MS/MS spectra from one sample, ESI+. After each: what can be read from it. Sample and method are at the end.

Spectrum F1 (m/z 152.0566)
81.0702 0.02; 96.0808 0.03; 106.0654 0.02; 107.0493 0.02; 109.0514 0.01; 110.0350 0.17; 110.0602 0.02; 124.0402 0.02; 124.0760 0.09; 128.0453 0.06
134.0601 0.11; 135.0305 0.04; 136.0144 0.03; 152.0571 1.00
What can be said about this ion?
The ion is C5H6N5O+. tR 0.4 min.

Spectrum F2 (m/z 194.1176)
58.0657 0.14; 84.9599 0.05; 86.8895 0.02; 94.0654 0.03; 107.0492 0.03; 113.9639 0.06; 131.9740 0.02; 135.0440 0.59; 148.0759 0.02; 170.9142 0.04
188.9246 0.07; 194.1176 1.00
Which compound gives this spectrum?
Tentatively (4-carboxyphenyl)methyl-trimethylazanium, C[N+](C)(C)Cc1ccc(C(=O)O)cc1 (C11H16NO2, [M]+). tR 0.6 min.
Peaks:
194.1176 C11H16NO2+ (precursor)
135.0440 C8H7O2+ (C3H9N lost)
107.0492 C7H7O+ (C4H9NO lost)
94.0654 C6H8N+ (C5H8O2 lost)
58.0657 C3H8N+ (C8H8O2 lost)
Ranked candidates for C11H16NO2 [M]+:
(4-carboxyphenyl)methyl-trimethylazanium, C[N+](C)(C)Cc1ccc(C(=O)O)cc1 0.55
(3-carboxyphenyl)methyl-trimethylazanium, C[N+](C)(C)Cc1cccc(C(=O)O)c1 0.06
none of these 0.39

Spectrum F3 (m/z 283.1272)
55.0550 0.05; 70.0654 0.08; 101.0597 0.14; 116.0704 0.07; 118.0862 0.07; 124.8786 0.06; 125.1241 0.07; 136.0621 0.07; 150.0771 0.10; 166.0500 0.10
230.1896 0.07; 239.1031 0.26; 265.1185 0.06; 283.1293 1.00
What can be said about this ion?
Small ions: 150.0771 C6H8N5+, 136.0621 C5H6N5+, 118.0862 C5H12NO2+, 116.0704 C5H10NO2+, 101.0597 C5H9O2+, 70.0654 C4H8N+. Possible markers: 136.0621 (protonated adenine), 70.0654 (proline immonium). tR 0.5 min.

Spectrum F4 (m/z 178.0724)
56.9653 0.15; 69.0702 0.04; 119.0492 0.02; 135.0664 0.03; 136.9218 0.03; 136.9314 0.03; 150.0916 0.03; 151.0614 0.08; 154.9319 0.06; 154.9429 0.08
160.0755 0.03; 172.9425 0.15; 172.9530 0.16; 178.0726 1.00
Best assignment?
Tentative composition C7H8N5O+. Another ion of the same compound would help confirm this. tR 0.4 min.

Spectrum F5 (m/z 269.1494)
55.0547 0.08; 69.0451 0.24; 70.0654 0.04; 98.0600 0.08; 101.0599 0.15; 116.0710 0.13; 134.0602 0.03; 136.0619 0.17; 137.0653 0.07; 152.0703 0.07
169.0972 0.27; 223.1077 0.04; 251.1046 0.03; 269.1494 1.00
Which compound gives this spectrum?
Tentative composition C13H21N2O4+. A better scan would help confirm this. tR 0.5 min.
Peaks:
269.1494 C13H21N2O4+ (precursor)
223.1077 C11H15N2O3+ (C2H6O lost)
169.0972 C8H13N2O2+ (C5H8O2 lost)
152.0703 C8H10NO2+ (C5H11NO2 lost)
134.0602 C8H8NO+ (C5H13NO3 lost)
116.0710 C5H10NO2+ (C8H11NO2 lost)
101.0599 C5H9O2+ (C8H12N2O2 lost)
98.0600 C5H8NO+ (C8H13NO3 lost)
70.0654 C4H8N+ (C9H13NO4 lost)
69.0451 C3H5N2+
55.0547 C4H7+

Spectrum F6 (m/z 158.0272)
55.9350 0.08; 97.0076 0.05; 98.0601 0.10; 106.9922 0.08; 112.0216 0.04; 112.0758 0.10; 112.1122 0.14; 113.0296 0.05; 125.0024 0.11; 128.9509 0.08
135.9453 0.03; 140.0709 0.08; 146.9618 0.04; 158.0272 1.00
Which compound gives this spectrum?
Tentative composition C6H8NO2S+. The call may need more than this one scan. tR 0.6 min.

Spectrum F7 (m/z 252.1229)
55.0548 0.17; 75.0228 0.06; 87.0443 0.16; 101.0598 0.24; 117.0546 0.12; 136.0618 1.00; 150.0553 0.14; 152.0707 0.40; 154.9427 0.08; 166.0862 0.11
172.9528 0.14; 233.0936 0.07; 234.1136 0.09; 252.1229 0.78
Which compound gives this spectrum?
Likely formula C13H17NO4 ([M+H]+, ion C13H18NO4+). A better scan would help confirm this. tR 0.5 min.
Peaks:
252.1229 C13H18NO4+ (precursor)
166.0862 C9H12NO2+ (C4H6O2 lost)
152.0707 C8H10NO2+ (C5H8O2 lost)
150.0553 C8H8NO2+ (C5H10O2 lost)
117.0546 C5H9O3+ (C8H9NO lost)
101.0598 C5H9O2+ (C8H9NO2 lost)
87.0443 C4H7O2+ (C9H11NO2 lost)
55.0548 C4H7+ (C9H11NO4 lost)

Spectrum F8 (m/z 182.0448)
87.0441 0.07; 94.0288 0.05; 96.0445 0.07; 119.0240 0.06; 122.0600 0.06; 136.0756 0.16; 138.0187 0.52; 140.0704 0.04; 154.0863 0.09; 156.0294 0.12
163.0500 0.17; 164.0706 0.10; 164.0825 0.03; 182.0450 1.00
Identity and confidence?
Tentative composition C8H8NO4+. tR 0.5 min.
Peaks:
182.0450 C8H8NO4+ (precursor)
156.0294 C6H6NO4+ (C2H2 lost)
138.0187 C6H4NO3+ (C2H4O lost)
96.0445 C5H6NO+ (C3H2O3 lost)
94.0288 C5H4NO+ (C3H4O3 lost)

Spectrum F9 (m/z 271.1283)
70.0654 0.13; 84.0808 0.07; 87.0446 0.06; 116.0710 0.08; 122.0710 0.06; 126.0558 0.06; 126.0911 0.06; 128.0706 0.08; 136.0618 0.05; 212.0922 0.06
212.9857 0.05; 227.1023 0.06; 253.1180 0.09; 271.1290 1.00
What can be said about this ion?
Tentative composition C12H19N2O5+. A better scan would help confirm this. tR 0.4 min.
Peaks:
271.1290 C12H19N2O5+ (precursor)
253.1180 C12H17N2O4+ (H2O lost)
227.1023 C10H15N2O4+ (C2H4O lost)
212.0922 C10H14NO4+ (C2H5NO lost)
128.0706 C6H10NO2+ (C6H9NO3 lost)
126.0911 C7H12NO+ (C5H7NO4 lost)
126.0558 C6H8NO2+ (C6H11NO3 lost)
116.0710 C5H10NO2+ (C7H9NO3 lost)
87.0446 C4H7O2+ (C8H12N2O3 lost)
84.0808 C5H10N+ (C7H9NO5 lost)
70.0654 C4H8N+

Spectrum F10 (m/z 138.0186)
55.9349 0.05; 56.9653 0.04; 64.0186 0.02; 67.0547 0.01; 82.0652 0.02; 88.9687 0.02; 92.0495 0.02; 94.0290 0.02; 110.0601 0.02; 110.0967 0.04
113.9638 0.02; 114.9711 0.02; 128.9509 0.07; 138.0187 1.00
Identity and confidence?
Tentative composition C6H4NO3+. May be an in-source fragment. tR 0.6 min.

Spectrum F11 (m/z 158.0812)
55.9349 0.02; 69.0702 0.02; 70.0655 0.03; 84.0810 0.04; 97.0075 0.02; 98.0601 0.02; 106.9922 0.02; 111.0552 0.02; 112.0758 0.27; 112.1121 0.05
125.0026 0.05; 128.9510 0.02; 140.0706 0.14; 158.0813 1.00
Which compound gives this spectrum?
Likely formula C7H11NO3 ([M+H]+, ion C7H12NO3+). tR 0.4 min.
Peaks:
158.0813 C7H12NO3+ (precursor)
140.0706 C7H10NO2+ (H2O lost)
112.0758 C6H10NO+ (CH2O2 lost)
98.0601 C5H8NO+ (C2H4O2 lost)
84.0810 C5H10N+ (C2H2O3 lost)
70.0655 C4H8N+ (C3H4O3 lost)
69.0702 C5H9+ (C2H3NO3 lost)

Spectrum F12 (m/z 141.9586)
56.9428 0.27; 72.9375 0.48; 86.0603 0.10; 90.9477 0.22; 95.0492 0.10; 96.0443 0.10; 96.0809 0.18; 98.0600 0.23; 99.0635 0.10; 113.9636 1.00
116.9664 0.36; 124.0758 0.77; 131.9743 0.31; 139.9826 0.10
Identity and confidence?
Likely iron adduct ion: FeC3H4NO2+. tR 0.5 min.

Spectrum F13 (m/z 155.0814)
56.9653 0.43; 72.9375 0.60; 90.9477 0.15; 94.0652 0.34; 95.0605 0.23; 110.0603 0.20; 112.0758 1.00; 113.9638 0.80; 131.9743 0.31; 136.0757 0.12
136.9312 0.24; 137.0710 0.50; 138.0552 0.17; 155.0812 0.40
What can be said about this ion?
The ion is C7H11N2O2+. tR 0.4 min.

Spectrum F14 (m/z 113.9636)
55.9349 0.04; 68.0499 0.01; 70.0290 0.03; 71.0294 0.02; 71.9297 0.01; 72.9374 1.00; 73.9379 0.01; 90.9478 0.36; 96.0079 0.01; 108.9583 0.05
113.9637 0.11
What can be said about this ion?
Likely iron adduct ion: FeC2H4NO+. tR 0.4 min.

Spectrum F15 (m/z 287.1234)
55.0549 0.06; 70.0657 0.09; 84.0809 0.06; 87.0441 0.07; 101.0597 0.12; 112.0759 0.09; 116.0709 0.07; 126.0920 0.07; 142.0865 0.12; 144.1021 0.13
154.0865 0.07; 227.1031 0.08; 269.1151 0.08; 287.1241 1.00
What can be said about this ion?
Tentative composition C12H19N2O6+. tR 0.4 min.
Peaks:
287.1241 C12H19N2O6+ (precursor)
227.1031 C10H15N2O4+ (C2H4O2 lost)
154.0865 C8H12NO2+ (C4H7NO4 lost)
144.1021 C7H14NO2+ (C5H5NO4 lost)
142.0865 C7H12NO2+ (C5H7NO4 lost)
126.0920 C7H12NO+ (C5H7NO5 lost)
116.0709 C5H10NO2+ (C7H9NO4 lost)
112.0759 C6H10NO+ (C6H9NO5 lost)
101.0597 C5H9O2+ (C7H10N2O4 lost)
87.0441 C4H7O2+
84.0809 C5H10N+
70.0657 C4H8N+
55.0549 C4H7+

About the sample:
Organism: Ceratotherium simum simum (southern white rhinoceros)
Mass spectrometer: Q Exactive
This injection: material: feces; extract: methanol-water (1:1); latitude and longitude as deposited: 32.88 N, 117.23 W; sex: female; health: healthy; setting: zoo; method: C18 reverse phase, positive ESI, Q Exactive
Study: SD Zoo - Rhino fecal samples 2019
